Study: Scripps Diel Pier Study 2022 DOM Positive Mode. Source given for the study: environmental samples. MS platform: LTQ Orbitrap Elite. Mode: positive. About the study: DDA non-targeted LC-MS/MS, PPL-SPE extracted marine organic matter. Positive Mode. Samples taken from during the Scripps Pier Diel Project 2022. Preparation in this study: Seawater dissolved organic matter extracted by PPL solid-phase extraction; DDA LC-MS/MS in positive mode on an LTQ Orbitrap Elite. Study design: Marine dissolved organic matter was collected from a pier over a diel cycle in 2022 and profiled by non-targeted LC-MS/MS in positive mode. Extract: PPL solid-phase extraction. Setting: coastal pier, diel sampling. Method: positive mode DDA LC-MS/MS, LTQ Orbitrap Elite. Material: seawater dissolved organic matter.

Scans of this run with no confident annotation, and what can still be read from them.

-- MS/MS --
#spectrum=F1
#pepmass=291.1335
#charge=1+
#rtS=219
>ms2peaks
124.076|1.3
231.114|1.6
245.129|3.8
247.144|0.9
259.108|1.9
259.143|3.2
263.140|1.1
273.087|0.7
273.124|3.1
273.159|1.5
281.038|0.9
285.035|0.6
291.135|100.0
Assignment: Losses from the precursor: CH4O to 259.108, CO2 to 247.144, CH2O2 to 245.129. Fragments with one fitting formula: 124.076 C7H10NO+. Formula: undetermined. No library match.

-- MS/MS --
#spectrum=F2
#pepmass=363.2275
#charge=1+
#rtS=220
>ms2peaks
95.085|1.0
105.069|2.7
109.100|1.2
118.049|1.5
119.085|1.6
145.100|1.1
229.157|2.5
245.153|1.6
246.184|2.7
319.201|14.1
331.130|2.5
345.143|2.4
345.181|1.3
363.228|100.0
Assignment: Tentative composition C20H31N2O4+. Confidence 0.79.
Assigned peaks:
95.085 C7H11+
105.069 C8H9+
109.100 C8H13+
118.049 C4H8NO3+
119.085 C9H11+
145.100 C11H13+
229.157 C16H21O+ (C4H10N2O3 lost)
245.153 C16H21O2+ (C4H10N2O2 lost)
246.184 C16H24NO+ (C4H7NO3 lost)
319.201 C18H27N2O3+ (C2H4O lost)
363.228 precursor

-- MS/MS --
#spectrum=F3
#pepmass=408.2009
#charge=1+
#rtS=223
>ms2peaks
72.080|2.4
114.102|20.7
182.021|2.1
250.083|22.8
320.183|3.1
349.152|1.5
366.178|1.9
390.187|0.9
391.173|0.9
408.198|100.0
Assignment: Fragments with one fitting formula: 114.102 C5H12N3+, 72.080 C4H10N+. Formula: undetermined. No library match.

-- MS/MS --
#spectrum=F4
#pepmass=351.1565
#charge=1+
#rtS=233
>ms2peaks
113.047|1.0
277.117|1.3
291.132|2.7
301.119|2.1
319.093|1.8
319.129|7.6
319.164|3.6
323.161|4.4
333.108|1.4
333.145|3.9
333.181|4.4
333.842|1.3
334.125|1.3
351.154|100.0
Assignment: Likely metal adduct ion. Confidence 0.54.

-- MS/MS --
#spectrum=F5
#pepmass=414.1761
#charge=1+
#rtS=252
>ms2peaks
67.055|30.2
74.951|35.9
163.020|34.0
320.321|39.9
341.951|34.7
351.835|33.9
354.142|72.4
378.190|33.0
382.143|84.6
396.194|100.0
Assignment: Tentative composition C19H28NO9+. This scan alone may not settle the call.

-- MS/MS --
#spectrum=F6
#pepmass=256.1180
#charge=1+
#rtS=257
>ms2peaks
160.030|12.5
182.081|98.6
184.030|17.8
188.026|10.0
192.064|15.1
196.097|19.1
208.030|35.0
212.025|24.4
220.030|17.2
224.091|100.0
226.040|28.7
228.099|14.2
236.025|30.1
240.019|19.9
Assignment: Losses from the precursor: CH4O to 224.091, C2H4O2 to 196.097. Formula: undetermined. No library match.

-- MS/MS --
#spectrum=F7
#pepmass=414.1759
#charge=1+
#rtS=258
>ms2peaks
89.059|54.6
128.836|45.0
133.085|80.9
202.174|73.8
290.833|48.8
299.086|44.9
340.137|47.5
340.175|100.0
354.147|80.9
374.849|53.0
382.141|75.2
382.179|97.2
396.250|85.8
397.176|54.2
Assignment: Tentative composition C19H28NO9+. This scan alone may not settle the call.

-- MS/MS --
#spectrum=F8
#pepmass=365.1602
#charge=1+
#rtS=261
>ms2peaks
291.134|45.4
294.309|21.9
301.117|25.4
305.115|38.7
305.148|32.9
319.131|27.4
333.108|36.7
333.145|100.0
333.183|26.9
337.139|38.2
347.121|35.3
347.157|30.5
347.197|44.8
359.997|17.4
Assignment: Likely metal adduct ion. This scan alone may not settle the call. Confidence 0.69.
